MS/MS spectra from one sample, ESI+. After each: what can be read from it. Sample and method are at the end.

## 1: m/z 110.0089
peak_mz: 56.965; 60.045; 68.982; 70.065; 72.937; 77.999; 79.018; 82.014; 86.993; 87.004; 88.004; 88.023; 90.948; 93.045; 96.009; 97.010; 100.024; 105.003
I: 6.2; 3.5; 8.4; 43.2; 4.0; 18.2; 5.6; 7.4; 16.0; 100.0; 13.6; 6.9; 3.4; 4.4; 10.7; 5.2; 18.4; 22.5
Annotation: Probably not a sample metabolite as such: magnesium adduct ion, MgC3H4NO2+. Retention 282 s.

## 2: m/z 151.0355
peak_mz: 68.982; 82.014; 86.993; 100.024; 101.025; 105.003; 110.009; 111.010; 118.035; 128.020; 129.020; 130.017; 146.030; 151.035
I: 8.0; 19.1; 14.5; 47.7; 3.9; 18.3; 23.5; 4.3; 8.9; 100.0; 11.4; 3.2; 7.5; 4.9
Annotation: Probably not a sample metabolite as such: magnesium adduct ion, MgC5H7N2O2+. Retention 287 s.

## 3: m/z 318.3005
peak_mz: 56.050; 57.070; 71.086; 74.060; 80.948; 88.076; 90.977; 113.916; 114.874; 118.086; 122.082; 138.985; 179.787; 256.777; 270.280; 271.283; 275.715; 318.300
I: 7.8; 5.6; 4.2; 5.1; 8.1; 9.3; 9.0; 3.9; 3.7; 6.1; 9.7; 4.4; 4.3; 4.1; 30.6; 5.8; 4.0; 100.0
label: C3H6N+; C4H9+; C5H11+; C3H8NO+; -; C4H10NO+; -; -; -; C5H12NO2+; C4H12NO3+ loss of C14H28; -; -; -; C17H36NO+ loss of CH4O2; -; -; C18H40NO3+ precursor
Annotation: Ion C18H40NO3+, likely [M+H]+ of C18H39NO3; structure open. Retention 287 s.

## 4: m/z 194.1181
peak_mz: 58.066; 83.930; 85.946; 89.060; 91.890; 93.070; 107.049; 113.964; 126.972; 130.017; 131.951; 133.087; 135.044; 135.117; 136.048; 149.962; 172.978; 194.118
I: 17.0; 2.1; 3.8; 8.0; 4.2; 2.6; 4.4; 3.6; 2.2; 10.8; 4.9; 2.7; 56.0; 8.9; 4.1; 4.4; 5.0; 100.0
label: C3H8N+ loss of C8H8O2; -; -; -; -; C7H9+ loss of C4H7NO2; C7H7O+ loss of C4H9NO; -; -; -; -; -; C8H7O2+ loss of C3H9N; C10H15+ loss of CHNO2; -; -; -; C11H16NO2+ precursor
Annotation: Ion formula probably C11H16NO2+. Retention 287 s.
Ranked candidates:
- 0.34 (3-carboxyphenyl)methyl-trimethylazanium, C[N+](C)(C)Cc1cccc(C(=O)O)c1 as [M]+
- 0.12 (4-carboxyphenyl)methyl-trimethylazanium, C[N+](C)(C)Cc1ccc(C(=O)O)cc1 as [M]+
- 0.05 1,3-Benzodioxolylbutanamine, CCC(N)Cc1ccc2c(c1)OCO2 as [M+H]+
- 0.49 something else

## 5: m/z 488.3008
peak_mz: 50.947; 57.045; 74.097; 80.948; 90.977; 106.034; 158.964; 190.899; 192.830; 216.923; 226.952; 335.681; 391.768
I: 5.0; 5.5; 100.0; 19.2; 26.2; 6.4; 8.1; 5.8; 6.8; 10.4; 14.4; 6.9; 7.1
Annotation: By mass alone: 74.097 C4H12N+, 57.045 C2H5N2+. Formula: undetermined. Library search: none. Retention 290 s.

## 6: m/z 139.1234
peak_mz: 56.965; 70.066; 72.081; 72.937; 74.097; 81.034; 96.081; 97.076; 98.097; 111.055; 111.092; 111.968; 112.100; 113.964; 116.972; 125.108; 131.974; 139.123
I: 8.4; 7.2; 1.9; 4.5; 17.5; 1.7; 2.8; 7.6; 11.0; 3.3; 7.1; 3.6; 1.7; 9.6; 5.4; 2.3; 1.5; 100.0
label: -; C4H8N+ loss of C4H7N; C4H10N+ loss of C4H5N; -; C4H12N+ loss of C4H3N; -; C6H10N+ loss of C2H5N; C5H9N2+ loss of C3H6; C6H12N+ loss of C2H3N; -; C6H11N2+ loss of C2H4; -; -; -; -; C7H13N2+ loss of CH2; -; C8H15N2+ precursor
Annotation: Ion formula probably C8H15N2+. May be an in-source fragment. Retention 290 s.

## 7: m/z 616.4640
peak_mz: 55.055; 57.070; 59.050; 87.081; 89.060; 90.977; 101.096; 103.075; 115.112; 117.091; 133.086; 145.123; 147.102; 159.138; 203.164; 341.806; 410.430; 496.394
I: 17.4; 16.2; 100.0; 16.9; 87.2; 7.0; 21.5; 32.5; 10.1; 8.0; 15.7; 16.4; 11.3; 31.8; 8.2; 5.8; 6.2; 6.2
label: C4H7+; C4H9+; C3H7O+; C5H11O+; C4H9O2+; -; C6H13O+; C5H11O2+; C7H15O+; C6H13O2+; C6H13O3+; C8H17O2+; C7H15O3+; C9H19O2+; C11H23O3+; -; -; -
Annotation: Tentatively CCCCCCCCCCOCCOCCOCCOCCOCCOCCOCCOCCOCCOCCO or a related isomer (C30H62O11, [M+NH4]+). Likely class: Organooxygen compounds. Retention 291 s.

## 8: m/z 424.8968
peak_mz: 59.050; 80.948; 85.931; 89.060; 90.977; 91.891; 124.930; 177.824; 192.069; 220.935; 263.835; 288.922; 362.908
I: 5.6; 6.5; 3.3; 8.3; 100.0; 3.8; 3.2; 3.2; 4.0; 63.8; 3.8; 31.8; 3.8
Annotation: By mass alone: 89.060 C4H9O2+, 59.050 C3H7O+. Formula: undetermined. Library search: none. Retention 293 s.

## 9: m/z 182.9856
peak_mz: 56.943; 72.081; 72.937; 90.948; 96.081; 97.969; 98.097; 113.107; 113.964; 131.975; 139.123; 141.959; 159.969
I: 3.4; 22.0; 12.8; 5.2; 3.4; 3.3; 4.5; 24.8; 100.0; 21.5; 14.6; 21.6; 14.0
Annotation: Reads as inorganic or metal-containing ion. Retention 294 s.

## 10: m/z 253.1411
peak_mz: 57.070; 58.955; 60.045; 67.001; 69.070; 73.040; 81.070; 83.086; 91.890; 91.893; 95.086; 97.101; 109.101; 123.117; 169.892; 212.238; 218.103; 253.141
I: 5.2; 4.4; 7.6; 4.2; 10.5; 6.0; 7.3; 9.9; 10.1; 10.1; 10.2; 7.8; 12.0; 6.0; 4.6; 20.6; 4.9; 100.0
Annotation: Ion formula probably C12H22NaO4+. A better scan would help confirm this. Retention 295 s.

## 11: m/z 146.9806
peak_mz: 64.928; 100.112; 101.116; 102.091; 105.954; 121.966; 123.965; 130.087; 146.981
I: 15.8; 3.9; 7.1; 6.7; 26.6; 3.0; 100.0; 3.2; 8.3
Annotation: Reads as inorganic or metal-containing ion. Retention 296 s.

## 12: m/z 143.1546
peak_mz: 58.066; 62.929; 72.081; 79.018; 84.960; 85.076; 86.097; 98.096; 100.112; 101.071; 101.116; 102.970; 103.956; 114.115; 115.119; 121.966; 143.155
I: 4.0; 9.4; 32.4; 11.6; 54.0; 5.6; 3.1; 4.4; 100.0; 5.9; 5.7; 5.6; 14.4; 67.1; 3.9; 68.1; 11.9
label: -; -; C4H10N+ loss of C4H9N; -; -; C4H9N2+ loss of C4H10; -; C6H12N+ loss of C2H7N; C6H14N+ loss of C2H5N; -; -; -; -; -; -; -; C8H19N2+ precursor
Annotation: Ion C8H19N2+, likely [M+H]+ of C8H18N2; structure open. Retention 298 s.

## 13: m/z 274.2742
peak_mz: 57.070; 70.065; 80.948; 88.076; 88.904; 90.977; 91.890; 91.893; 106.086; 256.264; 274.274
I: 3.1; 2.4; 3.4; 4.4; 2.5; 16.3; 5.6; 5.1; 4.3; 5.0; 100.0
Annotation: Ion formula C16H36NO2+; adduct and structure open. Retention 298 s.

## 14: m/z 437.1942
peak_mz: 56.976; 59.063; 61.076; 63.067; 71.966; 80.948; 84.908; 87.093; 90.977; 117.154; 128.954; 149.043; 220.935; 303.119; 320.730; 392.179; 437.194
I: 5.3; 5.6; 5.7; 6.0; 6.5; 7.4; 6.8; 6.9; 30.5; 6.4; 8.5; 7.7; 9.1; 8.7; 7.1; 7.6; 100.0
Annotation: Ion formula probably C24H30NaO6+. A better scan would help confirm this. Retention 299 s.

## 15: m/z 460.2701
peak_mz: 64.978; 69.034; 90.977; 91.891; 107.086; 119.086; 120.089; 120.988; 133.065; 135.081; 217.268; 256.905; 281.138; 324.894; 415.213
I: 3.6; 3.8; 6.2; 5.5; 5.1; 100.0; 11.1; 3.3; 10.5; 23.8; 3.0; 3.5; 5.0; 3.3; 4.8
label: -; -; -; -; C8H11+; C9H11+; -; -; C9H9O+; C9H11O+; -; -; C15H21O5+ loss of C11H17NO; -; C24H31O6+ loss of C2H7N
Annotation: Ion formula probably C26H38NO6+. A better scan would help confirm this. Retention 300 s.

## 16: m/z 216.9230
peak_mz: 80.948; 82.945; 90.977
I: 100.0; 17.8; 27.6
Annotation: Probably not a sample metabolite as such: salt cluster ion, C2O2ClF3Na3+. Retention 303 s.

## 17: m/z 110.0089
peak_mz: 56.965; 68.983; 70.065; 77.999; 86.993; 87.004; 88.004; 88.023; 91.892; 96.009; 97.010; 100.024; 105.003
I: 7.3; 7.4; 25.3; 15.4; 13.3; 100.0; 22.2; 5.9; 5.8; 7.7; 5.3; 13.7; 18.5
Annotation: Probably not a sample metabolite as such: magnesium adduct ion, MgC3H4NO2+. Retention 303 s.

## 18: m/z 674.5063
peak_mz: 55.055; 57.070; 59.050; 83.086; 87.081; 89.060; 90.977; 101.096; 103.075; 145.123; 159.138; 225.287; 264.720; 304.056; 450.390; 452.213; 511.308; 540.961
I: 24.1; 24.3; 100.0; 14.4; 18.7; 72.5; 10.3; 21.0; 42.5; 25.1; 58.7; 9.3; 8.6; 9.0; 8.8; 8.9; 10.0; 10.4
label: C4H7+; C4H9+; C3H7O+; C6H11+; C5H11O+; C4H9O2+; -; C6H13O+; C5H11O2+; C8H17O2+; C9H19O2+; -; -; -; -; -; -; -
Annotation: Ion C33H72NO12+, likely [M+NH4]+ of C33H68O12; structure open. Likely class: Organooxygen compounds. Retention 303 s.

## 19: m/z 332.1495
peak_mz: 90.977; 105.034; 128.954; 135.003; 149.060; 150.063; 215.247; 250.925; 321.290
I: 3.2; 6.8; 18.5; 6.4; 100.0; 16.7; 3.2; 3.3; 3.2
label: -; C7H5O+; -; -; C9H9O2+ loss of C9H13NO3; -; -; -; -
Annotation: Ion formula probably C18H22NO5+. A better scan would help confirm this. Retention 304 s.

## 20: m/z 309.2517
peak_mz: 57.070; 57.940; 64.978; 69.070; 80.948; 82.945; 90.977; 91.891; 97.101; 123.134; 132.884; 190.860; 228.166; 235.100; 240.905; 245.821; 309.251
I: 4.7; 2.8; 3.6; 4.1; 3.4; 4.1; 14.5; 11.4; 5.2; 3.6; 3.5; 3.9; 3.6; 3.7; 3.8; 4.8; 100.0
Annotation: Ion formula probably C16H34N2NaO2+. Another ion of the same compound would help confirm this. Retention 306 s.

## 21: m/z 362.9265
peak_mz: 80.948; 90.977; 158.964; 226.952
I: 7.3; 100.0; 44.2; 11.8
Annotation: Probably not a sample metabolite as such: salt cluster ion, C5H5O10Na6+. Retention 307 s.

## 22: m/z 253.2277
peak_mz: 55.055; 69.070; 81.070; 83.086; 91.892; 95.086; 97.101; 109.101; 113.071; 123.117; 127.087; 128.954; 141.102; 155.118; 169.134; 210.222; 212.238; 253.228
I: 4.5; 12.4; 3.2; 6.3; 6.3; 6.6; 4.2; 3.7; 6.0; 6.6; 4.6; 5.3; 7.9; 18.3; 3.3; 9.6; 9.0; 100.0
label: C4H7+ loss of C11H22N2O; C5H9+ loss of C10H20N2O; C6H9+ loss of C9H20N2O; C6H11+ loss of C9H18N2O; -; C7H11+ loss of C8H18N2O; C7H13+ loss of C8H16N2O; C8H13+ loss of C7H16N2O; C5H9N2O+ loss of C10H20; C9H15+ loss of C6H14N2O; C6H11N2O+ loss of C9H18; -; C7H13N2O+ loss of C8H16; C8H15N2O+ loss of C7H14; C9H17N2O+ loss of C6H12; C14H28N+ loss of HNCO; -; C15H29N2O+ precursor
Annotation: Ion formula probably C15H29N2O+. A better scan would help confirm this. Retention 308 s.

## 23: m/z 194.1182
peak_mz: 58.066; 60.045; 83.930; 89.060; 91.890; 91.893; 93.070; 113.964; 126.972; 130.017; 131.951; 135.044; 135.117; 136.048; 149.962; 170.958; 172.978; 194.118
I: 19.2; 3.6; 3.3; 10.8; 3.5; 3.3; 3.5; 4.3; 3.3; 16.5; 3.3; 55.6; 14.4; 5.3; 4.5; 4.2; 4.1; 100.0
label: C3H8N+ loss of C8H8O2; C2H6NO+ loss of C9H10O; -; -; -; -; C7H9+ loss of C4H7NO2; -; -; -; -; C8H7O2+ loss of C3H9N; C10H15+ loss of CHNO2; -; -; -; -; C11H16NO2+ precursor
Annotation: Ion formula probably C11H16NO2+. Retention 310 s.
Ranked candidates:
- 0.30 (3-carboxyphenyl)methyl-trimethylazanium, C[N+](C)(C)Cc1cccc(C(=O)O)c1 as [M]+
- 0.17 (4-carboxyphenyl)methyl-trimethylazanium, C[N+](C)(C)Cc1ccc(C(=O)O)cc1 as [M]+
- 0.07 1,3-Benzodioxolylbutanamine, CCC(N)Cc1ccc2c(c1)OCO2 as [M+H]+
- 0.46 something else

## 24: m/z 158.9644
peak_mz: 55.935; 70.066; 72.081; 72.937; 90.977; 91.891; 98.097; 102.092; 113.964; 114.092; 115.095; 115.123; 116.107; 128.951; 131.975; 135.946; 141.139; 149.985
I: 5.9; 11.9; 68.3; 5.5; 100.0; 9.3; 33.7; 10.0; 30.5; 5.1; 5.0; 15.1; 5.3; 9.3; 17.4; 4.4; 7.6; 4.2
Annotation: Reads as inorganic or metal-containing ion. A better scan would help confirm this. Retention 312 s.

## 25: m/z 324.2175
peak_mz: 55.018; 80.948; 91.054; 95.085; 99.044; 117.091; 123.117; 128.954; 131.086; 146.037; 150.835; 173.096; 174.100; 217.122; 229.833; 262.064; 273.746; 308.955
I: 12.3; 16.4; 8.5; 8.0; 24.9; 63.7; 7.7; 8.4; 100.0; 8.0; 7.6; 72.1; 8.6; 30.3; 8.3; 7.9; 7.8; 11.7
label: C3H3O+; -; C7H7+; C7H11+; C5H7O2+; C6H13O2+; C9H15+; -; C10H11+ loss of C8H19NO4; -; -; C12H13O+ loss of C6H17NO3; -; -; -; -; -; -
Annotation: Ion formula probably C18H30NO4+. Retention 315 s.

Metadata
Organism or sample type: Homo sapiens
MS platform: Q Exactive
Material: serum
Project: U19 T1000 Serum Untargeted Metabolomics
Keywords: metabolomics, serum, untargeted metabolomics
